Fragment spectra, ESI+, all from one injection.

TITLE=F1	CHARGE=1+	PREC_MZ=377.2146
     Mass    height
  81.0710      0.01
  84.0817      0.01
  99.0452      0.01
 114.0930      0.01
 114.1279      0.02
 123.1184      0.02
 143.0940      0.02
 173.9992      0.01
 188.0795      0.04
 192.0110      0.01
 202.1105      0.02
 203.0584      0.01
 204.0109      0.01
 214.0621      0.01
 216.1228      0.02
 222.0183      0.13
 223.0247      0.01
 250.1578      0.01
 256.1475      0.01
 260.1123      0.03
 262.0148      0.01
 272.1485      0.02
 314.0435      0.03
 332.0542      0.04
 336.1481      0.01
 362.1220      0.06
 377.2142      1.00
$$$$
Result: Ion formula C16H34NaO8+; adduct and structure open. Another ion of the same compound would help confirm this. Observed at 161 s.

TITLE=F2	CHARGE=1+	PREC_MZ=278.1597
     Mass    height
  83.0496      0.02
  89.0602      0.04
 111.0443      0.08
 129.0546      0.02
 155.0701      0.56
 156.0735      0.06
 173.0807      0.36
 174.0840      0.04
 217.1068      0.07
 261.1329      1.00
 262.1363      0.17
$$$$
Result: [M+NH4]+ of C12H20O6; best candidate, uncertain: 1,4,7,10-tetraoxacyclohexadecane-11,16-dione, O=C1CCCCC(=O)OCCOCCOCCO1. Observed at 163 s.
Peaks:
- 89.0602: C4H9O2+
- 111.0443: C6H7O2+
- 173.0807: C8H13O4+
- 217.1068: C10H17O5+ (C2H7NO lost)
- 261.1329: C12H21O6+ (NH3 lost)
Chance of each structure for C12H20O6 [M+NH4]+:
- 1,4,7,10-tetraoxacyclohexadecane-11,16-dione, O=C1CCCCC(=O)OCCOCCOCCO1: 0.61
- other: 0.39

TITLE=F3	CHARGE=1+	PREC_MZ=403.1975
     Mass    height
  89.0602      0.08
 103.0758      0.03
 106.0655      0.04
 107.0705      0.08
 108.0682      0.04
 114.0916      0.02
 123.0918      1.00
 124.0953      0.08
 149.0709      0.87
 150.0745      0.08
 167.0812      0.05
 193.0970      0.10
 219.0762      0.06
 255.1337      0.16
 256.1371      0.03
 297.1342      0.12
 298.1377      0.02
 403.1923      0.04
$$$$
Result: By mass alone: 123.0918 C7H11N2+, 107.0705 C4H11O3+, 89.0602 C4H9O2+. Ranked ion formulas (unconfirmed): C20H27N4O5+, score 0.20. Observed at 165 s.

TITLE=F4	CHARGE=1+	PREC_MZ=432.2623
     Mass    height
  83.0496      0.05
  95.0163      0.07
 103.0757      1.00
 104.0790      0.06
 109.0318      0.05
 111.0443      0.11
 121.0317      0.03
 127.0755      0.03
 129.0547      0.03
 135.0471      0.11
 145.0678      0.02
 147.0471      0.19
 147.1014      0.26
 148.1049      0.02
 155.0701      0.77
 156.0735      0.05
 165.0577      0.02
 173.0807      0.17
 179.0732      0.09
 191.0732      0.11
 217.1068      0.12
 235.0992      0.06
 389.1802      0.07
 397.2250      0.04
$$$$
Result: No annotation. Observed at 163 s.

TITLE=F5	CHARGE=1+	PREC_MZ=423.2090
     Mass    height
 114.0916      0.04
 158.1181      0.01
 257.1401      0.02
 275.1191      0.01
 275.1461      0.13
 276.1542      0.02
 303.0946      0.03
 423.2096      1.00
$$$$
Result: Likely formula C19H32N2O7 ([M+Na]+, ion C19H32N2NaO7+). Another ion of the same compound would help confirm this. Observed at 159 s.
Peaks:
- 114.0916: C6H12NO+
- 158.1181: C8H16NO2+
- 257.1401: C13H21O5+
- 275.1461: C11H24NaO6+
- 423.2096: C19H32N2NaO7+ precursor

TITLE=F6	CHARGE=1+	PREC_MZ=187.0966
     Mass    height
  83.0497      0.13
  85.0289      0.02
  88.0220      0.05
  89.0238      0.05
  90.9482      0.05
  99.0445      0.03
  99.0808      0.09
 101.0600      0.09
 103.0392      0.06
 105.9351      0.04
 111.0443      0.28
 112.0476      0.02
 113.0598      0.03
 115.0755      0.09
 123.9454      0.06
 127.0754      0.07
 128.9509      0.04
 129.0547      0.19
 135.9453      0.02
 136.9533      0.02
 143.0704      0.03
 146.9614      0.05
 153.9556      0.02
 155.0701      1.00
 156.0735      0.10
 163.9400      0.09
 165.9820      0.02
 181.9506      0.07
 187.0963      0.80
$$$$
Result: Likely formula C9H14O4 ([M+H]+, ion C9H15O4+). Observed at 159 s.
Peaks:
- 83.0497: C5H7O+
- 89.0238: C3H5O3+ (C6H10O lost)
- 99.0808: C6H11O+ (C3H4O3 lost)
- 101.0600: C5H9O2+ (C4H6O2 lost)
- 103.0392: C4H7O3+ (C5H8O lost)
- 111.0443: C6H7O2+ (C3H8O2 lost)
- 115.0755: C6H11O2+ (C3H4O2 lost)
- 127.0754: C7H11O2+ (C2H4O2 lost)
- 129.0547: C6H9O3+ (C3H6O lost)
- 187.0963: C9H15O4+ precursor

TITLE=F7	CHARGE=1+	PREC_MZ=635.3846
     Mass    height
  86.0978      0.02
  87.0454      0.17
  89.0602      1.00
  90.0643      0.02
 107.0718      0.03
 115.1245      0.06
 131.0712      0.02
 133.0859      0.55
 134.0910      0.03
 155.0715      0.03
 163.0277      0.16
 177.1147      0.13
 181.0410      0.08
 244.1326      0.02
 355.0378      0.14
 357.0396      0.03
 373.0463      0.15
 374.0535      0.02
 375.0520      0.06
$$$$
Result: By mass alone: 115.1245 C6H15N2+, 89.0602 C4H9O2+, 87.0454 C4H7O2+. Commonly read as 89.0602 (polyethylene glycol unit), though other structures fit. Observed at 165 s.

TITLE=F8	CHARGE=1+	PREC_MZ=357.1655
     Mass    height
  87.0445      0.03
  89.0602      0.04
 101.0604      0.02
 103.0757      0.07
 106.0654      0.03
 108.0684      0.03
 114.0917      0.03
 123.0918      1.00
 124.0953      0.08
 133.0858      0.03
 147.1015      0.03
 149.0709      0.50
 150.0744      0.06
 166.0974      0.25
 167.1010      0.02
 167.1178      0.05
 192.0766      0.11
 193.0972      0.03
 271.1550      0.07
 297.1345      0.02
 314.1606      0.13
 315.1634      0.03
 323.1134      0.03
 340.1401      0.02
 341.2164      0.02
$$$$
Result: Ion formula probably C17H21N6O3+. Observed at 162 s.
Peaks:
- 103.0757: C5H11O2+
- 123.0918: C7H11N2+
- 149.0709: C8H9N2O+
- 166.0974: C8H12N3O+
- 167.1178: C9H15N2O+
- 192.0766: C9H10N3O2+
- 271.1550: C15H19N4O+ (C2H2N2O2 lost)
- 314.1606: C16H20N5O2+ (HNCO lost)

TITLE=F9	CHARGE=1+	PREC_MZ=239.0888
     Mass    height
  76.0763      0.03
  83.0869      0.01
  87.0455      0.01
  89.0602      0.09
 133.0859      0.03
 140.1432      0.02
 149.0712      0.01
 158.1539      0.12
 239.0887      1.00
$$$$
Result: By mass alone: 89.0602 C4H9O2+, 83.0869 C6H11+, 76.0763 C3H10NO+. Commonly read as 89.0602 (polyethylene glycol unit), though other structures fit. Observed at 164 s.

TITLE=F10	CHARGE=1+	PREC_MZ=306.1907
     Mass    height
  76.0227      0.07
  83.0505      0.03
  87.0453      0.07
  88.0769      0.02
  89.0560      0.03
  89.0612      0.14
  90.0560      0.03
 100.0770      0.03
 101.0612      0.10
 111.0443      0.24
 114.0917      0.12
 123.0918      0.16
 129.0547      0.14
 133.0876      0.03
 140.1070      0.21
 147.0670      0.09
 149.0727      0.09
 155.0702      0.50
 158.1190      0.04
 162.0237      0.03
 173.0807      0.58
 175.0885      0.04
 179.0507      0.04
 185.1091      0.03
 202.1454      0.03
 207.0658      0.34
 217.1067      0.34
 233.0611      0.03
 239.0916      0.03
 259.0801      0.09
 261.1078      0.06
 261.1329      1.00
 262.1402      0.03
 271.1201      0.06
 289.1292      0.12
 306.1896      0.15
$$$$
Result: Ion formula probably C14H28NO6+. A better scan would help confirm this. Observed at 163 s.
Peaks:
- 87.0453: C4H7O2+
- 101.0612: C5H9O2+
- 111.0443: C6H7O2+
- 129.0547: C6H9O3+
- 158.1190: C8H16NO2+
- 173.0807: C8H13O4+
- 217.1067: C10H17O5+ (C4H11NO lost)
- 261.1329: C12H21O6+ (C2H7N lost)
- 306.1896: C14H28NO6+ precursor

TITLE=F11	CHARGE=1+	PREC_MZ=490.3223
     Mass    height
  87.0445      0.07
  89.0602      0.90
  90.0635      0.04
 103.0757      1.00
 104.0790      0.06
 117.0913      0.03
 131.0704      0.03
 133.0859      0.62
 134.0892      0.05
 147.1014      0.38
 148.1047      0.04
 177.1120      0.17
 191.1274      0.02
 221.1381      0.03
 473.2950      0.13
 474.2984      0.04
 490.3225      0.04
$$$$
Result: [M+NH4]+ of C21H44O11, probably COCCOCCOCCOCCOCCOCCOCCOCCOCCOCCO. Likely class: Organooxygen compounds. Observed at 160 s.
Peaks:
- 87.0445: C4H7O2+
- 89.0602: C4H9O2+
- 103.0757: C5H11O2+ (piece *CCOCCOC)
- 133.0859: C6H13O3+
- 147.1014: C7H15O3+ (piece *CCOCCOCCOC)
- 177.1120: C8H17O4+
- 473.2950: C21H45O11+ (NH3 lost)
- 490.3225: C21H48NO11+ precursor
Chance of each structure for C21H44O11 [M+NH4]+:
- COCCOCCOCCOCCOCCOCCOCCOCCOCCOCCO: 0.75
- other: 0.25

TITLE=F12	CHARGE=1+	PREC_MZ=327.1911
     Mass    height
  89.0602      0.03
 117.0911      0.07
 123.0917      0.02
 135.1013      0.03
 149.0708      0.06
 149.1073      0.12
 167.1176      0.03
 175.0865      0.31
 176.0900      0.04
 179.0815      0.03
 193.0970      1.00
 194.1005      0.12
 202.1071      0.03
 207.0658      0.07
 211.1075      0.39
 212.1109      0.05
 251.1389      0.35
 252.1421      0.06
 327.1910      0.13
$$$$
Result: By mass alone: 149.1073 C9H13N2+. Ranked ion formulas (unconfirmed): C16H27N2O5+, score 0.36. Observed at 161 s.

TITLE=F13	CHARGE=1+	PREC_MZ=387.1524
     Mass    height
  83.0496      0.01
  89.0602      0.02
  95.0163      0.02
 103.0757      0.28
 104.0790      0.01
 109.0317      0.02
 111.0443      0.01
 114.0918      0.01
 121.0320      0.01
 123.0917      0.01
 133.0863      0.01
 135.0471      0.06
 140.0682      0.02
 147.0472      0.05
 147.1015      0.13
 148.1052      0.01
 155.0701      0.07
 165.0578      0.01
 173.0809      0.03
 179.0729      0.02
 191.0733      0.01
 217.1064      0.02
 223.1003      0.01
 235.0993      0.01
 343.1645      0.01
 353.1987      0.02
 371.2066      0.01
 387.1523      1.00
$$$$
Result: Ion formula probably C18H24N2NaO6+. Another ion of the same compound would help confirm this. Observed at 158 s.
Peaks:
- 89.0602: C4H9O2+
- 103.0757: C5H11O2+
- 111.0443: C6H7O2+
- 114.0918: C6H12NO+
- 140.0682: C5H11NNaO2+
- 147.1015: C7H15O3+
- 173.0809: C8H13O4+
- 387.1523: C18H24N2NaO6+ precursor

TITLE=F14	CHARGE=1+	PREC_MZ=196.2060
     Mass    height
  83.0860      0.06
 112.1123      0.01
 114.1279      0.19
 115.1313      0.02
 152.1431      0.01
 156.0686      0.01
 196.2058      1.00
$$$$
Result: [M+H]+ of C13H25N, probably N,N-Dicyclohexylmethylamine, CN(C1CCCCC1)C1CCCCC1. Likely class: Organonitrogen compounds. Observed at 164 s.
Peaks:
- 83.0860: C6H11+ (piece *C1CCCCC1)
- 114.1279: C7H16N+ (piece *N(C)C1CCCCC1)
- 152.1431: C10H18N+ (C3H8 lost)
- 196.2058: C13H26N+ precursor
Chance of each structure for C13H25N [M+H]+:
- N,N-Dicyclohexylmethylamine, CN(C1CCCCC1)C1CCCCC1: 0.88
- N-hept-6-enylcyclohexanamine, C=CCCCCCNC1CCCCC1: 0.05
- other: 0.07

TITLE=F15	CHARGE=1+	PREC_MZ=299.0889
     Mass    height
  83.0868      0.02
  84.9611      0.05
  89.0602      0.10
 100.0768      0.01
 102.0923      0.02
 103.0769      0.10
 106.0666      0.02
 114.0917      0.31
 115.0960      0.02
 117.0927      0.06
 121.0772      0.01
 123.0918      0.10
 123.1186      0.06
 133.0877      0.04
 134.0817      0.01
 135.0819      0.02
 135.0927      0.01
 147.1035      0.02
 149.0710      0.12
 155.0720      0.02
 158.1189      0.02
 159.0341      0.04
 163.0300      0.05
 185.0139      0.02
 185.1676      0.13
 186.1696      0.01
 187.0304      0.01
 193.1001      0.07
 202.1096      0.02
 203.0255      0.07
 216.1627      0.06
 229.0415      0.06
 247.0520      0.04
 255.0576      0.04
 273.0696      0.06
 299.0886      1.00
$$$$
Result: Ion formula probably C12H20KO6+. Another ion of the same compound would help confirm this. Observed at 161 s.

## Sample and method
Sample origin: Homo sapiens
Instrument: Q Exactive
Study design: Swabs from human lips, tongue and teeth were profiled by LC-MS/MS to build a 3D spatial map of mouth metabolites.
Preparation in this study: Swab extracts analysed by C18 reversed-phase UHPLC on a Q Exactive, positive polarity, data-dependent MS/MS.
Method: C18 RP-UHPLC, Q Exactive, positive mode
Material: mouth swab
Project: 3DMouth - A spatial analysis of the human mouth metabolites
